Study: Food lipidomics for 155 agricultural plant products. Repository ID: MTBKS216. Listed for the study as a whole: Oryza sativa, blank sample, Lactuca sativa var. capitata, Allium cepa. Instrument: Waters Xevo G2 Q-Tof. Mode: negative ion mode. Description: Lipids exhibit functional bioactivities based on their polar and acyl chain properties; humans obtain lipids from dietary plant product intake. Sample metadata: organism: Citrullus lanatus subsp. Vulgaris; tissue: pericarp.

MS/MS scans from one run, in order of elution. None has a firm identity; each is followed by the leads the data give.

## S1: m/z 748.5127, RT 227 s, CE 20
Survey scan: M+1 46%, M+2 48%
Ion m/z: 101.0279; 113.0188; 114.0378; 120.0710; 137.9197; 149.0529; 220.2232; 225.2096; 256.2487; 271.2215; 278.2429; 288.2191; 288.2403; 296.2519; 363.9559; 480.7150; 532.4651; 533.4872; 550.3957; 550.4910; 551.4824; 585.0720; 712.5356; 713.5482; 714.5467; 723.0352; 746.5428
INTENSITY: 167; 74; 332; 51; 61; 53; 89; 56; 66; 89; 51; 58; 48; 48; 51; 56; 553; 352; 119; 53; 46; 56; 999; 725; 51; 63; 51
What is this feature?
Likely the lipid HexCer 34:2;O3 (C40H75NO9, [M+Cl]-). Another ion of the same compound would help confirm this. (p = 0.74).
Fragment ions: 271.2215: C17H32Cl-; 288.2191: C15H30NO4-; 532.4651: C35H63ClN-; 533.4872: C36H66Cl-; 550.3957: C28H56NO9-; 551.4824: C38H63O2-; 712.5356: C40H74NO9- (loss of HCl)

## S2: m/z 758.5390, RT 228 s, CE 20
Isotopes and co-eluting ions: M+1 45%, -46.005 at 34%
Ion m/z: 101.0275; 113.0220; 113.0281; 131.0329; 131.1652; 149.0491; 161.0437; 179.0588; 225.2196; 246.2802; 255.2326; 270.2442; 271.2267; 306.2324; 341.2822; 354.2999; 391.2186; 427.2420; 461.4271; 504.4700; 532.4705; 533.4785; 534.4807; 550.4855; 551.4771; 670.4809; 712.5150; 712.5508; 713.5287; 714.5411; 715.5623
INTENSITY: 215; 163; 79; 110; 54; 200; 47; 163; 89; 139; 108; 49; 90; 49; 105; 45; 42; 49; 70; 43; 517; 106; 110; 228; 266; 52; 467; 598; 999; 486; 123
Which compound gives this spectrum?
Ion formula probably C41H76NO11-.

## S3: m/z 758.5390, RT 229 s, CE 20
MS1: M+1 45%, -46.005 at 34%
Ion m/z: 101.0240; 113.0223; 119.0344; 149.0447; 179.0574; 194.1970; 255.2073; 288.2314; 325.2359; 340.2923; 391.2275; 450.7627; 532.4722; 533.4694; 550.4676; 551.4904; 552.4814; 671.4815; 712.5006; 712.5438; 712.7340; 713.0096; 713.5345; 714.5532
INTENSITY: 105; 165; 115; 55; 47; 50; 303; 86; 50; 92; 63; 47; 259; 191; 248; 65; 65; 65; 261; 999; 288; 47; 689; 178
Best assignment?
Composition C41H76NO11-; not identified further.

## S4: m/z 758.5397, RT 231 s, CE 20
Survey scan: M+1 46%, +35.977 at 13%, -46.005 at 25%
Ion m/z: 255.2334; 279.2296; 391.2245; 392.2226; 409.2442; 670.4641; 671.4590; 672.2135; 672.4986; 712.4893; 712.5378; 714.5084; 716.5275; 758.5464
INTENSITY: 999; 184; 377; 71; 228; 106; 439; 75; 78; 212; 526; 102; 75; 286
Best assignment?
Composition C41H76NO11-; not identified further. This scan alone may not settle the call. (p = 0.96).
Fragment ions: 255.2334: C16H31O2-; 392.2226: C25H30NO3-; 409.2442: C19H37O9-; 670.4641: C40H64NO7- (loss of CH12O4); 712.5378: C40H74NO9- (loss of CH2O2); 716.5275: C39H74NO10- (loss of C2H2O); 758.5464: C41H76NO11- (precursor)

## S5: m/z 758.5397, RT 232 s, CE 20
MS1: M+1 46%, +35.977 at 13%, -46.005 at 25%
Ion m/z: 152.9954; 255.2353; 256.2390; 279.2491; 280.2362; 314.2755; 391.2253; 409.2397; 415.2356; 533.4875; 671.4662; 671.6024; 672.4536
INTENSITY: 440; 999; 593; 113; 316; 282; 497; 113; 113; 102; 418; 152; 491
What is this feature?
Ion formula probably C41H76NO11-. This scan alone may not settle the call. (p = 0.74).
Fragment ions: 255.2353: C16H31O2-; 391.2253: C26H31O3-; 409.2397: C26H33O4-; 415.2356: C21H35O8-

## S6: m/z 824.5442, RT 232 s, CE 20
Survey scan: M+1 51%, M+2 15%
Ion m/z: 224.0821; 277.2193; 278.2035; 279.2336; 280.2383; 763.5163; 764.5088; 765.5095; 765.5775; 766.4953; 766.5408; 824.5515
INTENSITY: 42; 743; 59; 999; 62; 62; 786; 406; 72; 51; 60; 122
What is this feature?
Ion C45H79NO10P-, likely [M+HCOO]- of C44H78NO8P; structure open. (p = 0.84).
Fragment ions: 277.2193: C18H29O2-; 279.2336: C18H31O2-; 765.5095: C43H74O9P- (loss of C2H5NO); 766.5408: C43H77NO8P- (loss of C2H2O2); 824.5515: C45H79NO10P- (precursor)

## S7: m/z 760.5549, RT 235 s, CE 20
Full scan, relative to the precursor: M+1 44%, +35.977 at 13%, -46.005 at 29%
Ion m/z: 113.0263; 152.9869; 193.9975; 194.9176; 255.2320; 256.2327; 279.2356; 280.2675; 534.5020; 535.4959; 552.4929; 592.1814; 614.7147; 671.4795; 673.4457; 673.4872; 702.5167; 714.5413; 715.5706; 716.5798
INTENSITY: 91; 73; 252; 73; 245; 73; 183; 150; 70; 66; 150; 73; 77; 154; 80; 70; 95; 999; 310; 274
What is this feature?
Ion formula probably C41H78NO11-.

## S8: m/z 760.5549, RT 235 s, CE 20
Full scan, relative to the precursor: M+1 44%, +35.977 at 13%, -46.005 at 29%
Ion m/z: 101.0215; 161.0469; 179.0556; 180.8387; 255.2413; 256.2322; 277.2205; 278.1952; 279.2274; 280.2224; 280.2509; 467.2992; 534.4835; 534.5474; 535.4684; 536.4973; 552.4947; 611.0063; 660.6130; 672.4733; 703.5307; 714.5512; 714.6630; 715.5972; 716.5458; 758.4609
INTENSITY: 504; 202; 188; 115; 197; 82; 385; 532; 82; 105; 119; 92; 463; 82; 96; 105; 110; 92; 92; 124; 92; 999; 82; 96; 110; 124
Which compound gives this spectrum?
Ion formula probably C41H78NO11-. (p = 0.76).
Fragment ions: 161.0469: C6H9O5-; 179.0556: C6H11O6-; 672.4733: C36H66NO10- (loss of C5H12O); 714.5512: C40H76NO9- (loss of CH2O2)

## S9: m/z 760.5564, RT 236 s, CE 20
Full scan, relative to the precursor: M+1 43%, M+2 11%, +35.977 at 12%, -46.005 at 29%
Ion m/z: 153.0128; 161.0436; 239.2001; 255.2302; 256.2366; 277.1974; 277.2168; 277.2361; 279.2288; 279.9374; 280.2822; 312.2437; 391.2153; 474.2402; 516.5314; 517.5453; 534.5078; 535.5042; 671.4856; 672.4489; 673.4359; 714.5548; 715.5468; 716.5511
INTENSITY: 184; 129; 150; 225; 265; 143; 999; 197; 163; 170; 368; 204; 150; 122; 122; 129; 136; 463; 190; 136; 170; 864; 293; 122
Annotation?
Composition C41H78NO11-; not identified further. This scan alone may not settle the call. (p = 0.95).
Fragment ions: 239.2001: C15H27O2-; 277.1974: C21H25-; 277.2168: C18H29O2-; 534.5078: C38H64N-; 671.4856: C41H67O7- (loss of H11NO4); 714.5548: C40H76NO9- (loss of CH2O2)

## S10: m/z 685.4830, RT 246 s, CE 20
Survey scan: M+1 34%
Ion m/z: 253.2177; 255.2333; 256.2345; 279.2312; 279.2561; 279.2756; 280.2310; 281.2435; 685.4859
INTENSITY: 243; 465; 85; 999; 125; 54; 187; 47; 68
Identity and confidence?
[M-H]- of C38H71O8P; a weak lead is CCCCCCCC=CCCCCCCCC(=O)OCC(COP(=O)(O)OC)OC(=O)CCCCCCCC=CCCCCCCC or something close to it. (p = 0.53).
Fragment ions: 253.2177: C16H29O2-; 255.2333: C16H31O2-; 279.2312: C18H31O2-; 685.4859: C38H70O8P- (precursor)
Candidates for C38H71O8P [M-H]-, with the chance of each: CCCCCC=CCC=CCCCCCCCC(=O)OCC(COP(=O)(O)OC)OC(=O)CCCCCCCCCCCCCCC (in silico), p=0.13; CCCCCCC=CCCCCCCCC(=O)OCC(COP(=O)(O)OC)OC(=O)CCCCCCCC=CCCCCCCCC, p=0.11; CCCCCCCC=CCCCCCCCC(=O)OCC(COP(=O)(O)OC)OC(=O)CCCCCCCC=CCCCCCCC, p=0.04; none of these, p=0.72

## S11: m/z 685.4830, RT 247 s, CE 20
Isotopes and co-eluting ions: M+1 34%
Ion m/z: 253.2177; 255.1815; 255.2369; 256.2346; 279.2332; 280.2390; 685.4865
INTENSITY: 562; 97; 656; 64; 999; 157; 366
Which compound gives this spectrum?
[M-H]- of C38H71O8P; a weak lead is CCCCCCCC=CCCCCCCCC(=O)OCC(COP(=O)(O)OC)OC(=O)CCCCCCCC=CCCCCCCC or something close to it. Likely class: Glycerophospholipids. (p = 0.53).
Fragment ions: 253.2177: C16H29O2-; 279.2332: C18H31O2-; 685.4865: C38H70O8P- (precursor)
Candidates for C38H71O8P [M-H]-, with the chance of each: CCCCCC=CCC=CCCCCCCCC(=O)OCC(COP(=O)(O)OC)OC(=O)CCCCCCCCCCCCCCC (in silico), p=0.13; CCCCCCC=CCCCCCCCC(=O)OCC(COP(=O)(O)OC)OC(=O)CCCCCCCC=CCCCCCCCC, p=0.11; CCCCCCCC=CCCCCCCCC(=O)OCC(COP(=O)(O)OC)OC(=O)CCCCCCCC=CCCCCCCC, p=0.04; none of these, p=0.72

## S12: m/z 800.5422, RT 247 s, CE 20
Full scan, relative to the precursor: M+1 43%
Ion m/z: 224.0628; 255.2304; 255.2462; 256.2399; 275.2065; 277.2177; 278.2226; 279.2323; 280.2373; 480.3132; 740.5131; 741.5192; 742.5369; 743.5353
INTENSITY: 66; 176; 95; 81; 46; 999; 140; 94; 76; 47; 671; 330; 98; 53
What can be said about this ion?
Composition C43H79NO10P-; not identified further. This scan alone may not settle the call. Some main peaks are unassigned, so the spectrum may be mixed.

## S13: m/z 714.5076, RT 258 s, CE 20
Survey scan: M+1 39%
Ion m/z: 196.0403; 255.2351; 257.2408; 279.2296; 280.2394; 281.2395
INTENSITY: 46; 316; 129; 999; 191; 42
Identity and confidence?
Composition C39H73NO8P-; not identified further.

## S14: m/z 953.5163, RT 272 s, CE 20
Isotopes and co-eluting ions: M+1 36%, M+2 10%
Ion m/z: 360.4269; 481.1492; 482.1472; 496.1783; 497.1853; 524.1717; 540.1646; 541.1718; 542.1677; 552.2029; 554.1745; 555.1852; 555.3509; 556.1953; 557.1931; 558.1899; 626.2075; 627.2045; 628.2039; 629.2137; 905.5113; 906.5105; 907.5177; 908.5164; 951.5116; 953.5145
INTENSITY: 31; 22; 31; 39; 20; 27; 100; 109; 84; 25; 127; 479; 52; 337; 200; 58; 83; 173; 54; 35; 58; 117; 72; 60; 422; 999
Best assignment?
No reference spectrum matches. No confident formula. Neutral losses: CH2O2 to 907.5177, CH4S to 905.5113.

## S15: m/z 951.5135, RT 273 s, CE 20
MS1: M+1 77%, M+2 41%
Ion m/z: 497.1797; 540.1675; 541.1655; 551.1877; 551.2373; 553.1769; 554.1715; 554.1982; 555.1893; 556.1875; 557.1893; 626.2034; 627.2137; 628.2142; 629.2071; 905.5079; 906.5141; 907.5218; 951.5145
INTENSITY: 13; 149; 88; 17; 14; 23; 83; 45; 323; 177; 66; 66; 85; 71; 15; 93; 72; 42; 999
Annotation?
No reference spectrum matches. No confident formula. Neutral losses: CO2 to 907.5218, CH2O2 to 905.5079.
